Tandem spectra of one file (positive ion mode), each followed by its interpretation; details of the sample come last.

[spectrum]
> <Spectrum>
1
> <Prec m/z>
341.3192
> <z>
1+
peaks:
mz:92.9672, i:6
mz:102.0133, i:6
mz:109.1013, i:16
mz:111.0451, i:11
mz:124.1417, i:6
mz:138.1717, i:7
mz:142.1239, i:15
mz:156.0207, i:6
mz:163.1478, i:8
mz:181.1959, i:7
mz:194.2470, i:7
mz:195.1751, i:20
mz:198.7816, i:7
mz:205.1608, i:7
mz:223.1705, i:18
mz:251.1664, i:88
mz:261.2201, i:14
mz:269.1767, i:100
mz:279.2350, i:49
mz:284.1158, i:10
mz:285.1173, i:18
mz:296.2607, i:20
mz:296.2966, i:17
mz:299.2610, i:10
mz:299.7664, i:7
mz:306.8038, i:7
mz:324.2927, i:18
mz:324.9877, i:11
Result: Ion formula probably C20H41N2O2+. Retention time: 15.3 min.

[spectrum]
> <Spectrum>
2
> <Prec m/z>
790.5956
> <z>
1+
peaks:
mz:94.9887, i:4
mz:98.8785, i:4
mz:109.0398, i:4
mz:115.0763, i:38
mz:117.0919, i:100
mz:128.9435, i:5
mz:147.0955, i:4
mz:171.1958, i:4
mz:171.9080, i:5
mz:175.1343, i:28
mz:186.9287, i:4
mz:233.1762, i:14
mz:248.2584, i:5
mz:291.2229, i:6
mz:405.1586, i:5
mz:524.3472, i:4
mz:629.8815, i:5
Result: Tentatively CC(O)COC(C)COC(C)COC(C)COC(C)COC(C)COC(C)COC(C)COC(C)COC(C)COC(C)COC(C)COC(C)CO (C39H80O14, [M+NH4]+). Class: Organooxygen compounds. Confidence 0.58. Retention time: 14.7 min.
Peaks: 115.0763 C6H11O2+; 117.0919 C6H13O2+; 175.1343 C9H19O3+; 233.1762 C12H25O4+
Chance of each structure for C39H80O14 [M+NH4]+: CC(O)COC(C)COC(C)COC(C)COC(C)COC(C)COC(C)COC(C)COC(C)COC(C)COC(C)COC(C)COC(C)CO (0.58); none of these (0.42)

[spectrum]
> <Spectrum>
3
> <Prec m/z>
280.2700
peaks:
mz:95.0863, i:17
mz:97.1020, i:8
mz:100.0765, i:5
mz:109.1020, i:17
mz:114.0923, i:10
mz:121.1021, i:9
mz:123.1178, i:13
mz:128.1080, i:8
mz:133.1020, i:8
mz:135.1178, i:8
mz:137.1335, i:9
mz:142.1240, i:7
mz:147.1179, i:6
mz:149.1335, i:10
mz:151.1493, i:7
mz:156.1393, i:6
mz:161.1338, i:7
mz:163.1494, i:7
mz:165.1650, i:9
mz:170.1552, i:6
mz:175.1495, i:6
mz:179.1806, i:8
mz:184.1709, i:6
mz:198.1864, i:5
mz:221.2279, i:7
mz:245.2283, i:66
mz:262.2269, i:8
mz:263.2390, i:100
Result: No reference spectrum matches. No formula scored well. Retention time: 15.1 min.

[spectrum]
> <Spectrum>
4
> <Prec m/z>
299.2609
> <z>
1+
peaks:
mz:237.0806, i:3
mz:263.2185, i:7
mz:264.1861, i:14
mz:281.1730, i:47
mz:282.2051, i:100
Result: Ion formula probably C18H35O3+. A better scan would help confirm this. Some main peaks are unassigned, so the spectrum may be mixed. Retention time: 15.2 min.

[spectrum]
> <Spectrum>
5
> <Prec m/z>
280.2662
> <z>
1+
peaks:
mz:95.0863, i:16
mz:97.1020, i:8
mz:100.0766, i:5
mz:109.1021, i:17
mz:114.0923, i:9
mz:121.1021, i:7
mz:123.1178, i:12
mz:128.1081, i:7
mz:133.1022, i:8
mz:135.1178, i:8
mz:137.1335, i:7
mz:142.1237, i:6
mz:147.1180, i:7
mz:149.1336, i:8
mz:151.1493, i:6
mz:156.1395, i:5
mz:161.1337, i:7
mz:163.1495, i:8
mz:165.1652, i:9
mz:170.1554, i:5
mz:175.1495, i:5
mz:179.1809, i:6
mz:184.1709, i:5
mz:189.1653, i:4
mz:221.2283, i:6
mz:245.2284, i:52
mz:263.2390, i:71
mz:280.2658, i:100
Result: A weak lead: FA 18:2 amide, C18H33NO, [M+H]+. Confidence 0.58. Retention time: 13.9 min.
Peaks: 95.0863 C7H11+; 97.1020 C7H13+; 100.0766 C5H10NO+; 109.1021 C8H13+; 114.0923 C6H12NO+; 121.1021 C9H13+; 123.1178 C9H15+; 128.1081 C7H14NO+; 133.1022 C10H13+; 135.1178 C10H15+; 137.1335 C10H17+; 142.1237 C8H16NO+; 147.1180 C11H15+; 149.1336 C11H17+; 151.1493 C11H19+; 156.1395 C9H18NO+; 163.1495 C12H19+; 165.1652 C12H21+; 170.1554 C10H20NO+; 179.1809 C13H23+; 184.1709 C11H22NO+ (loss of C7H12); 221.2283 C16H29+ (loss of C2H5NO); 245.2284 C18H29+ (loss of H2O + NH3); 263.2390 C18H31O+ (loss of NH3); 280.2658 C18H34NO+ precursor

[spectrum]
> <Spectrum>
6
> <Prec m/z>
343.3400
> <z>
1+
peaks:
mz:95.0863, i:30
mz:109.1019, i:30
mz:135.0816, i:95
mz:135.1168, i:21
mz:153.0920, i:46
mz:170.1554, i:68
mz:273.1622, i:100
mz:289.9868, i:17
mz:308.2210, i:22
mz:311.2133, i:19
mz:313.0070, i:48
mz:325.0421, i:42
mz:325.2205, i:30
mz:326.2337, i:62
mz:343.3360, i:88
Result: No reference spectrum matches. No formula scored well. Low-mass fragments fit 135.0816 C9H11O+, 109.1019 C8H13+, 95.0863 C7H11+. Retention time: 15.2 min.

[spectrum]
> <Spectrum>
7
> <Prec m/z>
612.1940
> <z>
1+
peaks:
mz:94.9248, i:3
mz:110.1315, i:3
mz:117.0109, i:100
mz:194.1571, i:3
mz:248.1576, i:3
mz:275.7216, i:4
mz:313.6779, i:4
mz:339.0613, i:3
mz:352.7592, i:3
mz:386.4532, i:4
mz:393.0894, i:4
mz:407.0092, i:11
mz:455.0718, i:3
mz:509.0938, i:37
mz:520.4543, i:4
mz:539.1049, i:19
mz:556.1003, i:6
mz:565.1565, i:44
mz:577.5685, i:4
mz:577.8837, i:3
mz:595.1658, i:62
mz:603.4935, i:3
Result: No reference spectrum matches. Formula candidates: C28H37BrF2N3O5+, score 0.14. Neutral losses: NH3 to 595.1658. Retention time: 14.0 min.

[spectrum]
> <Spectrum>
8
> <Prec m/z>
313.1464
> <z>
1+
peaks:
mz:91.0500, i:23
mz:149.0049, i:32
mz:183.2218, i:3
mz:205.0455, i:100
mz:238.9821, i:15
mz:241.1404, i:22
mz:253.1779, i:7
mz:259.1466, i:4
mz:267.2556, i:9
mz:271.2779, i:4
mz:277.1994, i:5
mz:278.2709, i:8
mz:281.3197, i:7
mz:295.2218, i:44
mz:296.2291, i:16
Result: The ion is C19H21O4+. A better scan would help confirm this. Some main peaks are unassigned, so the spectrum may be mixed. Retention time: 14.7 min.

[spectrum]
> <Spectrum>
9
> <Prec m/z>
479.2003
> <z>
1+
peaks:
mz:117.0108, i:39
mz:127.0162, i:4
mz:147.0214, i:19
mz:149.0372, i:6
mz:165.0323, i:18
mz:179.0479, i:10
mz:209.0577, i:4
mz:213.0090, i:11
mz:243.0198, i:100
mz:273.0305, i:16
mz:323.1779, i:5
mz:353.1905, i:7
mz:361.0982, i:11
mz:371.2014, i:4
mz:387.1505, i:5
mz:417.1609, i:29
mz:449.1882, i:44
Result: Ion formula probably C21H37O8P2+. Confidence 0.68. Retention time: 15.3 min.
Peaks: 147.0214 C5H8O3P+; 149.0372 C5H10O3P+; 165.0323 C5H10O4P+; 179.0479 C6H12O4P+; 213.0090 C5H11O5P2+; 243.0198 C6H13O6P2+; 273.0305 C7H15O7P2+; 353.1905 C19H30O4P+; 361.0982 C15H23O6P2+; 387.1505 C18H29O5P2+ (loss of C3H8O3); 417.1609 C19H31O6P2+ (loss of C2H6O2); 449.1882 C20H35O7P2+ (loss of CH2O)

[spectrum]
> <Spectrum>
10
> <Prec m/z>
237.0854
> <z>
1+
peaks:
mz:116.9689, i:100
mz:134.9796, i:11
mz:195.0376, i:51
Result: Probably not a sample metabolite as such: calcium adduct ion, CaC8H21O3S+. Confidence 0.93. Retention time: 14.5 min.

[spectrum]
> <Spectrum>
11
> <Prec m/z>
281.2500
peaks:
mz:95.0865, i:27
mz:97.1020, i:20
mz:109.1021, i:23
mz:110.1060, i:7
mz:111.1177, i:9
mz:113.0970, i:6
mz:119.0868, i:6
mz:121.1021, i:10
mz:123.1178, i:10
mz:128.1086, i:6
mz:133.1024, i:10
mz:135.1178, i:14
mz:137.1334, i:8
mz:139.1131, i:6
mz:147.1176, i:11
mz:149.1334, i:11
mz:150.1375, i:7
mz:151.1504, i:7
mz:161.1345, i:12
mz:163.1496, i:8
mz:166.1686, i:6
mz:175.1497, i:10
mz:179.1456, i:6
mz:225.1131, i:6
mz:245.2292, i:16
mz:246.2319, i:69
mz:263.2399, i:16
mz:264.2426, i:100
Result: The ion is C18H33O2+. Retention time: 15.0 min.

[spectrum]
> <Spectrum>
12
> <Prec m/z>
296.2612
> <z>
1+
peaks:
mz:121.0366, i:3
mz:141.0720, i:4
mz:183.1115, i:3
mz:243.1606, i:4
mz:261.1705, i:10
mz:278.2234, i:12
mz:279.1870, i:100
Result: The ion is C18H34NO2+. A better scan would help confirm this. Some main peaks are unassigned, so the spectrum may be mixed. Retention time: 15.0 min.

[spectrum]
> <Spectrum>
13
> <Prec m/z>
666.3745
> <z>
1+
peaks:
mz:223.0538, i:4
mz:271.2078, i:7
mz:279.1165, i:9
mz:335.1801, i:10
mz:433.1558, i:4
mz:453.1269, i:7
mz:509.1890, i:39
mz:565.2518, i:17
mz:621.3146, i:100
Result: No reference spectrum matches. Formula candidates: C35H58NO7P2+, score 0.45. Neutral losses: C2H7N to 621.3146. Retention time: 14.7 min.

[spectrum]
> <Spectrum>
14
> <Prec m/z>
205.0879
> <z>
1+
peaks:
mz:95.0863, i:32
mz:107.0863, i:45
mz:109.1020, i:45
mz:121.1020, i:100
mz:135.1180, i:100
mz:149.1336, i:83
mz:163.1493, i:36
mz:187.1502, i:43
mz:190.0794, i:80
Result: The ion is C12H13O3+. A better scan would help confirm this. Retention time: 14.9 min.

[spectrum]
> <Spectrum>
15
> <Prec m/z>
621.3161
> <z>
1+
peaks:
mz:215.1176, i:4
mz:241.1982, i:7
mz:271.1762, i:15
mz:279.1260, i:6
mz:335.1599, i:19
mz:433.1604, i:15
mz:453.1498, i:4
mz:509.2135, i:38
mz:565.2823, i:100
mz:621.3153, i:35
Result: The ion is C33H51O7P2+. A better scan would help confirm this. Retention time: 14.9 min.

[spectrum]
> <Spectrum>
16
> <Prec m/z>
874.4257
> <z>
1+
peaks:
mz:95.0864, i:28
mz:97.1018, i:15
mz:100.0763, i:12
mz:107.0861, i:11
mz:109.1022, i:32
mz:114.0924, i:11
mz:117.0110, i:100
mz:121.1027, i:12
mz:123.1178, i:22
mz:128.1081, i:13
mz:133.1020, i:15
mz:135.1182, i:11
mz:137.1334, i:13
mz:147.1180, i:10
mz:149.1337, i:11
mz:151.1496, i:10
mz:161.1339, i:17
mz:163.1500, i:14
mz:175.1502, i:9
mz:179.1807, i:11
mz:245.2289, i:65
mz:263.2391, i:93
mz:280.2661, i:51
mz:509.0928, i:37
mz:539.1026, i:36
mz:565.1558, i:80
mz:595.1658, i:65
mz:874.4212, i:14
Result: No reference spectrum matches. No formula scored well. Low-mass fragments fit 163.1500 C12H19+, 161.1339 C12H17+, 151.1496 C11H19+, 149.1337 C11H17+, 147.1180 C11H15+, 137.1334 C10H17+, 135.1182 C10H15+, 133.1020 C10H13+, 128.1081 C7H14NO+, 123.1178 C9H15+, 121.1027 C9H13+, 114.0924 C6H12NO+, 109.1022 C8H13+, 107.0861 C8H11+, 100.0763 C5H10NO+, 97.1018 C7H13+, 95.0864 C7H11+. Retention time: 14.0 min.

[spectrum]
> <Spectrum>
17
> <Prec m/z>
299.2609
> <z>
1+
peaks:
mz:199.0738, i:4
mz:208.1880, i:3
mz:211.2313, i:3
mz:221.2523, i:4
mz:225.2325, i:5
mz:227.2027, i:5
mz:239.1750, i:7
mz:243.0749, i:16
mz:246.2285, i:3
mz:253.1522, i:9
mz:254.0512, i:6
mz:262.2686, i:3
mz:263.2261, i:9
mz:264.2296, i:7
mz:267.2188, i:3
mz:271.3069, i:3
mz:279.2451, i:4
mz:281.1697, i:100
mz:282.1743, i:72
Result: Ion formula probably C18H35O3+. A better scan would help confirm this. Some main peaks are unassigned, so the spectrum may be mixed. Retention time: 14.3 min.

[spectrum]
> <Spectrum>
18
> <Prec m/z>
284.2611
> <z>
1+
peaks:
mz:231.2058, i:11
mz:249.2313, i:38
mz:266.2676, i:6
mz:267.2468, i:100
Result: The ion is C17H34NO2+. A better scan would help confirm this. Some main peaks are unassigned, so the spectrum may be mixed. Retention time: 14.7 min.

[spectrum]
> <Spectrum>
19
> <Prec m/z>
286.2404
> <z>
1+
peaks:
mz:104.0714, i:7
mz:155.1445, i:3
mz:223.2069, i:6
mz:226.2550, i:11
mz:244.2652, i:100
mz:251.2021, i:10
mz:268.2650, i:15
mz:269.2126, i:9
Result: Ion formula probably C16H32NO3+. Another ion of the same compound would help confirm this. Retention time: 14.6 min.

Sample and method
Species: Mus musculus
Acquired on: LTQ Orbitrap Velos
Preparation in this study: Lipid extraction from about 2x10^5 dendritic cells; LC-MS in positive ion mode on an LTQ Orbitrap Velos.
Study design: Lipidomics of mouse dendritic cells infected with wild-type West Nile virus (NY strain), compared with mock-inoculated and untreated cells. Cells were sampled over a time course from 0 to 24 hours with two biological replicates per condition.
Material: dendritic cells
Method: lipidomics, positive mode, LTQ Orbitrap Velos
Treatment: mock inoculum
Time: 12 h
Title: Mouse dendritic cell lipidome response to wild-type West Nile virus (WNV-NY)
